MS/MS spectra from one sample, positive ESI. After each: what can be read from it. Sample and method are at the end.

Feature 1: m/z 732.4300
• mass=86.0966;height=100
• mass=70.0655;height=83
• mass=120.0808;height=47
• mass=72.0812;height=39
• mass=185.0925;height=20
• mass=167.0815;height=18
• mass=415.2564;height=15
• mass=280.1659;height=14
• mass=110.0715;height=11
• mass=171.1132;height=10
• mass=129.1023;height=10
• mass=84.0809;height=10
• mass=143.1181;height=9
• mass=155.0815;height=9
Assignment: C36H58N7O9+; most likely C36H57N7O9 as [M+H]+. No structure assigned. A better scan would help confirm this. Confidence 0.88. RT 3.5 min.
Annotated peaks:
415.2564: C19H35N4O6+
280.1659: C14H22N3O3+
185.0925: C8H13N2O3+
171.1132: C8H15N2O2+
167.0815: C8H11N2O2+
155.0815: C7H11N2O2+
143.1181: C7H15N2O+
129.1023: C6H13N2O+
120.0808: C8H10N+
110.0715: C5H8N3+
86.0966: C5H12N+
84.0809: C5H10N+
72.0812: C4H10N+
70.0655: C4H8N+

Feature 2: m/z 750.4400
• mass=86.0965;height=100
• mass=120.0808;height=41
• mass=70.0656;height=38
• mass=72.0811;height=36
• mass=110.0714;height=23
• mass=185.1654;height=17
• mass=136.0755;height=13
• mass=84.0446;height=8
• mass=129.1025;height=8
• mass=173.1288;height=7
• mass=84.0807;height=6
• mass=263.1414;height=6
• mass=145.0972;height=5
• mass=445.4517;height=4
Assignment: Best ion formula, uncertain: C36H60N7O10+. Another ion of the same compound would help confirm this. Confidence 0.53. RT 3.5 min.
Annotated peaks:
445.4517: C30H57N2+
185.1654: C10H21N2O+
173.1288: C8H17N2O2+
145.0972: C6H13N2O2+
136.0755: C8H10NO+
129.1025: C6H13N2O+
120.0808: C8H10N+
110.0714: C5H8N3+
86.0965: C5H12N+
84.0807: C5H10N+
84.0446: C4H6NO+
72.0811: C4H10N+
70.0656: C4H8N+

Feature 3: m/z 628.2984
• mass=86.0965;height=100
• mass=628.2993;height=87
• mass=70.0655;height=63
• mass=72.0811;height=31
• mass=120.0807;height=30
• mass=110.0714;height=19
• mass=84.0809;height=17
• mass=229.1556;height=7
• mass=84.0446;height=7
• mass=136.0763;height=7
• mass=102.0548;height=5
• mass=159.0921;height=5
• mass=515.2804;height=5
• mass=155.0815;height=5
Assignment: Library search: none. No confident formula. By mass alone: 159.0921 C10H11N2+, 136.0763 C8H10NO+, 120.0807 C8H10N+, 110.0714 C5H8N3+, 102.0548 C4H8NO2+, 86.0965 C5H12N+, 84.0809 C5H10N+, 84.0446 C4H6NO+, 72.0811 C4H10N+, 70.0655 C4H8N+. RT 3.6 min.

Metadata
Species: Mus musculus
Acquired on: Q Exactive
Preparation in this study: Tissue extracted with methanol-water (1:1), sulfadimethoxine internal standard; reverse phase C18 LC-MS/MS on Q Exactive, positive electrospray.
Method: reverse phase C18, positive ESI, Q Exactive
Material: colon
Extract: methanol-water (1:1)
Project: ABX 3D Mouse Plates 1-16
Accession: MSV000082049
